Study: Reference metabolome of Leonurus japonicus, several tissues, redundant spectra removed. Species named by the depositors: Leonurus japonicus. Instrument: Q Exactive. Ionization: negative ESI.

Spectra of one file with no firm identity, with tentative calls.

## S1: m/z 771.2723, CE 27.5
main peaks, 15-100%:
59.0139 [C2H3O2-]
other peaks, 0-15%:
71.0139 [C3H3O2-], 73.0296 [C3H5O2-], 83.0141, 85.0296 [C4H5O2-], 89.0246, 99.0089, 101.0245 [C4H5O3-], 113.0246 [C5H5O3-], 133.0298 [C8H5O2-], 135.0454, 149.0460, 161.0247 [C9H5O3-], 161.0455 [C6H9O5-], 179.0352 [C9H7O4-], 269.1034 [C13H17O6-], 311.1140 [C15H19O7-], 753.2344
ID: C35H47O19-; most likely C34H46O17 as [M+HCOO]-. No structure assigned. Estimated probability 0.75.

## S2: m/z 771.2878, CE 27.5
main peaks, 15-100%:
59.0139 [C2H3O2-], 73.0295 [C3H5O2-], 101.0245 [C4H5O3-], 136.0167 [C7H4O3-•], 151.0402 [C8H7O3-], 166.0272 [C8H6O4-•], 181.0508 [C9H9O4-], 357.0972, 387.1451 [C21H23O7-]
other peaks, 0-15%:
71.0139 [C3H3O2-], 83.0138 [C4H3O2-], 85.0296 [C4H5O2-], 89.0245 [C3H5O3-], 109.0297, 113.0246 [C5H5O3-], 119.0352, 121.0295, 137.0248 [C7H5O3-], 143.0354, 149.0455, 151.0040, 161.0460 [C6H9O5-], 175.0399, 179.0714, 205.0506, 206.0582, 221.0839, 329.1036, 342.1102, 357.1353 [C20H21O6-], 369.1337 [C21H21O6-], 372.1216 [C20H20O7-•], 388.1488, 711.2649 [C37H43O14- (loss of C2H4O2)], 729.2763, 771.2874 [C39H47O16- (precursor)]
ID: C39H47O16-; most likely C39H48O16 as [M-H]-. No structure assigned. Estimated probability 0.78.

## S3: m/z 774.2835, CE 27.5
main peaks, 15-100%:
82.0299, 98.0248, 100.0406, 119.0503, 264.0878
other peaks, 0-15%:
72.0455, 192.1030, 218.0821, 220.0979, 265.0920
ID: Low-mass fragments fit 100.0406 C4H6NO2-, 98.0248 C4H4NO2-, 82.0299 C4H4NO-, 72.0455 C3H6NO-. Formula: undetermined. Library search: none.

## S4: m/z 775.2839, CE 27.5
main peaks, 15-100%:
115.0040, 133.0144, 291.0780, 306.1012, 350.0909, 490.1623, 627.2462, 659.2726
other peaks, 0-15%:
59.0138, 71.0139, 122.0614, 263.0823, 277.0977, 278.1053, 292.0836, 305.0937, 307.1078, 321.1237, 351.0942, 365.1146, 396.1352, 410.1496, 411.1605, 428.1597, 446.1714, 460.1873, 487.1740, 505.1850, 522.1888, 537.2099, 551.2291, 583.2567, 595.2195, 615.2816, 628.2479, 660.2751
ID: Low-mass fragments fit 122.0614 C7H8NO-, 115.0040 C4H3O4-, 71.0139 C3H3O2-, 59.0138 C2H3O2-. Formula: undetermined. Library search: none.

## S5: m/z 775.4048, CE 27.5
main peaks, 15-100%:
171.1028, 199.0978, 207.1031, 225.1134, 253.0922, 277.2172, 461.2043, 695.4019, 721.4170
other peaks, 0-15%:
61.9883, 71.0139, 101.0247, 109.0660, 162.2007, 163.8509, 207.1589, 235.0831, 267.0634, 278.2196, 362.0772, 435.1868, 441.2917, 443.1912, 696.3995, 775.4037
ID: Low-mass fragments fit 171.1028 C9H15O3-, 109.0660 C7H9O-, 101.0247 C4H5O3-, 71.0139 C3H3O2-. Formula: undetermined. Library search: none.

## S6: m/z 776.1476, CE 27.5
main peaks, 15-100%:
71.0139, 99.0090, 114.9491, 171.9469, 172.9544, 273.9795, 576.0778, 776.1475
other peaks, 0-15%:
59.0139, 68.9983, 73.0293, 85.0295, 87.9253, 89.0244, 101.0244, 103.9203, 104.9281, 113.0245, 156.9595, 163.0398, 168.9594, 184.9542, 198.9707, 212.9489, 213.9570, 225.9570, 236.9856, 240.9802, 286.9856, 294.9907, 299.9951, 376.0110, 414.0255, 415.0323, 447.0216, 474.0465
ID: Low-mass fragments fit 113.0245 C5H5O3-, 101.0244 C4H5O3-, 99.0090 C4H3O3-, 89.0244 C3H5O3-, 85.0295 C4H5O2-, 73.0293 C3H5O2-, 71.0139 C3H3O2-, 59.0139 C2H3O2-. Often a marker: 89.0244 (lactate); isomers are possible. Formula: undetermined. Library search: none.

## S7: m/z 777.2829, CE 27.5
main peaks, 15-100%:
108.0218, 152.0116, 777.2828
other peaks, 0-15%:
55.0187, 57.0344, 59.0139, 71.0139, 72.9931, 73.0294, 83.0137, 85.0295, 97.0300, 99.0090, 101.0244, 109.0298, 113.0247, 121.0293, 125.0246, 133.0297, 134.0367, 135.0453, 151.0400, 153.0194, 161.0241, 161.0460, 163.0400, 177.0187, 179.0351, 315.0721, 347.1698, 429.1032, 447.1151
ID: Low-mass fragments fit 109.0298 C6H5O2-, 101.0244 C4H5O3-, 85.0295 C4H5O2-, 71.0139 C3H3O2-, 59.0139 C2H3O2-. Formula: undetermined. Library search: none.

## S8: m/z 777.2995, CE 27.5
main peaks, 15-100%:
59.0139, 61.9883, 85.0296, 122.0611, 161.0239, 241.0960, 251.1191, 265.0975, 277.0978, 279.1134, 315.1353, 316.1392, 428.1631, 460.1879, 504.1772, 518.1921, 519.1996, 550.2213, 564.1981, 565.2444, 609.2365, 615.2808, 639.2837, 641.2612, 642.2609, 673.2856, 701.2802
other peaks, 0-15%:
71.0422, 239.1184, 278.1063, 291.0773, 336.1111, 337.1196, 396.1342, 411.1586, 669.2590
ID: Low-mass fragments fit 122.0611 C7H8NO-, 85.0296 C4H5O2-, 59.0139 C2H3O2-. Formula: undetermined. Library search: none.

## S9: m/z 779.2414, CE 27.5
main peaks, 15-100%:
117.0348 [C8H5O-], 119.0504 [C8H7O-], 145.0296 [C9H5O2-], 163.0403 [C9H7O3-], 735.2507 [C35H43O17- (loss of CO2)]
other peaks, 0-15%:
59.0139 [C2H3O2-], 71.0139 [C3H3O2-], 73.0295, 85.0295, 87.0088, 89.0246, 101.0244, 113.0247, 118.0383, 131.0351, 132.0216, 133.0293, 134.0370, 135.0453, 143.0505, 146.0331, 160.0168, 161.0245, 161.0458, 175.0399 [C10H7O3-], 179.0351, 191.0563, 193.0507, 205.0508, 269.1029, 547.2031, 589.2160, 651.2296, 736.2576
ID: C36H43O19-; most likely C36H44O19 as [M-H]-. No structure assigned. Estimated probability 0.84.

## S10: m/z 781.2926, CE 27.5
main peaks, 15-100%:
134.0375 [C8H6O2-•], 193.0507 [C10H9O4-]
other peaks, 0-15%:
59.0139 [C2H3O2-], 71.0139, 85.0298, 89.0247, 89.0399, 99.0092, 101.0244, 113.0247, 117.0348 [C8H5O-], 132.0220, 133.0296, 135.0424, 137.0244, 149.0610 [C9H9O2-], 150.0324, 160.0167, 161.0242, 175.0401 [C10H7O3-], 178.0272, 179.0348, 194.0536, 209.0452, 501.2341, 543.2424, 681.2739, 737.3044 [C36H49O16- (loss of CO2)]
ID: Ion formula probably C37H49O18-. Estimated probability 0.65.

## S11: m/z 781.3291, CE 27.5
main peaks, 15-100%:
121.0296 [C7H5O2-], 135.0453 [C8H7O2-], 137.0246 [C7H5O3-], 153.0558 [C8H9O3-], 197.0456 [C9H9O5-], 737.3393 [C37H53O15- (loss of CO2)]
other peaks, 0-15%:
59.0138 [C2H3O2-], 71.0139 [C3H3O2-], 81.0344, 85.0298 [C4H5O2-], 89.0036, 101.0245, 106.0058, 109.0296 [C6H5O2-], 110.0013, 113.0245, 122.0012, 123.0091, 125.0247, 125.0972 [C8H13O-], 125.9959, 133.0296 [C8H5O2-], 134.0381, 137.9959, 138.0319, 153.0197, 153.9905, 155.0351 [C7H7O4-], 161.0243 [C9H5O3-], 179.0350 [C9H7O4-], 181.0143 [C8H5O5-], 193.0510, 196.0374, 681.2739, 695.3278 [C35H51O14- (loss of C3H2O3)], 738.3445
ID: Ion formula probably C38H53O17-. Estimated probability 0.78.

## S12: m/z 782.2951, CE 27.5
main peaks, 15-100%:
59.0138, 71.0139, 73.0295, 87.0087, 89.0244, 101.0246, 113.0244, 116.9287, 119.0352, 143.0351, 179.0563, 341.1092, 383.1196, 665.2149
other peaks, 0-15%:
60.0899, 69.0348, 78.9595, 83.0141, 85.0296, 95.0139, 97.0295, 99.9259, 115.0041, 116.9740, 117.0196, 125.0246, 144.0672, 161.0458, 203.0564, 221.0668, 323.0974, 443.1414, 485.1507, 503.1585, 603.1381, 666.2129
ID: Low-mass fragments fit 161.0458 C6H9O5-, 143.0351 C6H7O4-, 125.0246 C6H5O3-, 119.0352 C4H7O4-, 117.0196 C4H5O4-, 113.0244 C5H5O3-, 101.0246 C4H5O3-, 97.0295 C5H5O2-, 89.0244 C3H5O3-, 87.0087 C3H3O3-, 85.0296 C4H5O2-, 83.0141 C4H3O2-, 73.0295 C3H5O2-, 71.0139 C3H3O2-, 59.0138 C2H3O2-. Often a marker: 113.0244 (hexuronic acid or hexose fragment), 89.0244 (lactate); isomers are possible. Formula: undetermined. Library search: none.

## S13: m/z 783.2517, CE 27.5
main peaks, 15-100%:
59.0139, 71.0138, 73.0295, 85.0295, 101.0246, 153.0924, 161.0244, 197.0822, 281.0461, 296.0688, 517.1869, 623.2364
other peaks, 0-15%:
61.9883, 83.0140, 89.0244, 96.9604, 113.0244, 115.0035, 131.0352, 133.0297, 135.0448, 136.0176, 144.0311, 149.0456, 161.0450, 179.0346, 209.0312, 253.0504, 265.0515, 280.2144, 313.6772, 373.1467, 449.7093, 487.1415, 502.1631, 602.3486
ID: Low-mass fragments fit 153.0924 C9H13O2-, 149.0456 C5H9O5-, 131.0352 C5H7O4-, 115.0035 C4H3O4-, 113.0244 C5H5O3-, 101.0246 C4H5O3-, 89.0244 C3H5O3-, 85.0295 C4H5O2-, 83.0140 C4H3O2-, 73.0295 C3H5O2-, 71.0138 C3H3O2-, 59.0139 C2H3O2-. Formula: undetermined. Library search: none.

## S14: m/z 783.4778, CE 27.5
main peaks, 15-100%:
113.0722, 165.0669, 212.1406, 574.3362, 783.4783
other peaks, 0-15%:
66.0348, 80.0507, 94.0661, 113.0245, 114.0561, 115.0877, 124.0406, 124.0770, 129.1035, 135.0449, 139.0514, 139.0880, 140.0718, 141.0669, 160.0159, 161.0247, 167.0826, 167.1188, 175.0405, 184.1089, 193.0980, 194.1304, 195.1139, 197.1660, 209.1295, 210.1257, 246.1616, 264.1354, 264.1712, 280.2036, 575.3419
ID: Low-mass fragments fit 167.1188 C9H15N2O-, 167.0826 C8H11N2O2-, 141.0669 C6H9N2O2-, 140.0718 C7H10NO2-, 139.0880 C7H11N2O-, 139.0514 C6H7N2O2-, 129.1035 C6H13N2O-, 124.0770 C7H10NO-, 124.0406 C6H6NO2-, 115.0877 C5H11N2O-, 114.0561 C5H8NO2-, 113.0722 C5H9N2O-, 113.0245 C5H5O3-, 94.0661 C6H8N-, 80.0507 C5H6N-, 66.0348 C4H4N-. Formula: undetermined. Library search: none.

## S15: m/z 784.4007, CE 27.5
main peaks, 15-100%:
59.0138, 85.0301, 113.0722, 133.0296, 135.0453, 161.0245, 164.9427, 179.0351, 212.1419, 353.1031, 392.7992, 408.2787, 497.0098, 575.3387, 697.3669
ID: Low-mass fragments fit 113.0722 C5H9N2O-, 85.0301 C4H5O2-, 59.0138 C2H3O2-. Formula: undetermined. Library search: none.

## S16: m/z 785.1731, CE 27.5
main peaks, 15-100%:
121.0297 [C7H5O2-], 209.0457 [C10H9O5-]
other peaks, 0-15%:
61.9883, 108.9022, 120.0218, 122.0330, 165.0196, 181.0662, 191.0356, 210.0494, 225.0553, 313.0720 [C17H13O6-], 357.0605, 401.0881 [C20H17O9-], 785.1662 [C40H33O17- (precursor)]
ID: [M-H]- of C40H34O17; best candidate, uncertain: O=C(O)c1ccc(C(=O)OCCOC(=O)c2ccc(C(=O)OCCOC(=O)c3ccc(C(=O)OCCOC(=O)c4ccc(C(=O)OCCO)cc4)cc3)cc2)cc1. Estimated probability 0.67.
Ranked candidates for C40H34O17 [M-H]-: O=C(O)c1ccc(C(=O)OCCOC(=O)c2ccc(C(=O)OCCOC(=O)c3ccc(C(=O)OCCOC(=O)c4ccc(C(=O)OCCO)cc4)cc3)cc2)cc1 (67%); something else (33%)
